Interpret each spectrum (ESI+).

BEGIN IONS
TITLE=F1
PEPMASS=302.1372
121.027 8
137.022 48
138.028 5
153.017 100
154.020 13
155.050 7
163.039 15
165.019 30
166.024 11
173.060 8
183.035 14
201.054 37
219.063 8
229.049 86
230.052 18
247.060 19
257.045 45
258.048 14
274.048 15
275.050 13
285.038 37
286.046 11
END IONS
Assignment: Best ion formula, uncertain: C17H20NO4+. Confidence 0.56. Observed at 4.5 min.

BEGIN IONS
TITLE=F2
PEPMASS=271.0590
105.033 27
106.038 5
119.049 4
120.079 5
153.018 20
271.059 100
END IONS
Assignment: Ranked ion formulas (unconfirmed): C10H12ClN4O3+ 0.23. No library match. Observed at 4.9 min.

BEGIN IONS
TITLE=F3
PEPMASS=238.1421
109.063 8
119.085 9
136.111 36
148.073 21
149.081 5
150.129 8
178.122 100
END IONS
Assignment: Losses from the precursor: C2H4O2 to 178.122. Likely formula C13H19NO3 ([M+H]+, ion C13H20NO3+). This scan alone may not settle the call. Confidence 0.80. Observed at 5.4 min.

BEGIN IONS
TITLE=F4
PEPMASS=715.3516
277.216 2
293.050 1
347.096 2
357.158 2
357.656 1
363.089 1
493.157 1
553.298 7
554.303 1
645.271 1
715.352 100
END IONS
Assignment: Losses from the precursor: C6H10O5 to 553.298. Ranked ion formulas (unconfirmed): C33H56NaO15+ 0.10. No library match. Observed at 5.5 min.

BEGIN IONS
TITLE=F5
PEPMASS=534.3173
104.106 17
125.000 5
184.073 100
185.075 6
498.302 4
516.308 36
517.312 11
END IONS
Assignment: Losses from the precursor: H2O to 516.308. A weak lead: LPC 18:3;O, C26H48NO8P, [M+H]+. Confidence 0.50. Observed at 5.5 min.

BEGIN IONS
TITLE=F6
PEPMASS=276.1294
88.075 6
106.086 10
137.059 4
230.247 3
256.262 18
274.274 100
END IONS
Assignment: Fragments with one fitting formula: 106.086 C4H12NO2+. No formula scored well. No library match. Observed at 5.8 min.

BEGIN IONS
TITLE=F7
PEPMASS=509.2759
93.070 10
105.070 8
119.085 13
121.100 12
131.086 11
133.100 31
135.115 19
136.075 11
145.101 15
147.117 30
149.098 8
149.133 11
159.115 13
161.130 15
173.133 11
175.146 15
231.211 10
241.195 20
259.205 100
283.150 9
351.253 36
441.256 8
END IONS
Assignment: Best ion formula, uncertain: C27H41O9+. Confidence 0.52. Observed at 5.8 min.

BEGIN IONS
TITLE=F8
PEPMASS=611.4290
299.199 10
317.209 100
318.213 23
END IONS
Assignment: Best ion formula, uncertain: C36H60NaO6+. Confidence 0.72. Observed at 6.7 min.

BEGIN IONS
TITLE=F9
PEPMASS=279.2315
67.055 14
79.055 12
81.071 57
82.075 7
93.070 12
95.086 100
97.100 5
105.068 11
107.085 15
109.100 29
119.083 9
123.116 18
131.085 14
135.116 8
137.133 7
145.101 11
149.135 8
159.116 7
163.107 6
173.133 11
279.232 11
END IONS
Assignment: Likely the lipid FA 18:3 (C18H30O2, [M+H]+). Confidence 0.81. Observed at 7.0 min.

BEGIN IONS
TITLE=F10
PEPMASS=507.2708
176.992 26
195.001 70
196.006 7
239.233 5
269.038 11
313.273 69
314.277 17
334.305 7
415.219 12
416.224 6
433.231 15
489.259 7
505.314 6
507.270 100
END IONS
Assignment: Losses from the precursor: H2O to 489.259. Likely the lipid LPG 16:0 (C22H45O9P, [M+Na]+). Confidence 0.90. Observed at 7.0 min.

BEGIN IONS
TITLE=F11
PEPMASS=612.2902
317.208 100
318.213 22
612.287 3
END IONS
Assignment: Best ion formula, uncertain: C35H39N4O6+. What was isolated is the M+1 isotope of that ion. Confidence 0.83. Observed at 7.3 min.

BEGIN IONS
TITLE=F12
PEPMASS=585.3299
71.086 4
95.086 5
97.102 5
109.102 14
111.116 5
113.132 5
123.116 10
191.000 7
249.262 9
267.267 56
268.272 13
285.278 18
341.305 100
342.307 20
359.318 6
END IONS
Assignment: Likely the lipid SQMG 18:0 (C27H52O11S, [M+H]+). Confidence 0.76. Observed at 7.5 min.

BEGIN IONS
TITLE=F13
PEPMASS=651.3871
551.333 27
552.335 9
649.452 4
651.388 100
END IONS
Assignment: Best ion formula, uncertain: C37H56NaO8+. Confidence 0.84. Observed at 7.7 min.

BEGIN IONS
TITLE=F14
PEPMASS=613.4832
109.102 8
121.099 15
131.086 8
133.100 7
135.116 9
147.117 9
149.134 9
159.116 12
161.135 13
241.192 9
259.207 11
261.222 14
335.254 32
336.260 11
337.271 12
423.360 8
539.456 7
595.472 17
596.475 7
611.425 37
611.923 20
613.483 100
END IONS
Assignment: Losses from the precursor: H2O to 595.472. The ion is C39H65O5+. Observed at 10.1 min.

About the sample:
Organism: Camellia sinensis
MS platform: maXis
Preparation in this study: Tea brewed in hot water or dry leaves extracted in ethanol-water (FoodOmics protocol); C18 reversed-phase UHPLC, Bruker maXis Impact HD, ESI positive mode, MS and MS/MS.
Method: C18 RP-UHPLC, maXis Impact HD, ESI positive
Extract: ethanol-water (19:1)
Material: dry tea leaves
Brand: Allegro
Strain: Pu'er tea
Treatment: no brewing (dry leaves)
Title: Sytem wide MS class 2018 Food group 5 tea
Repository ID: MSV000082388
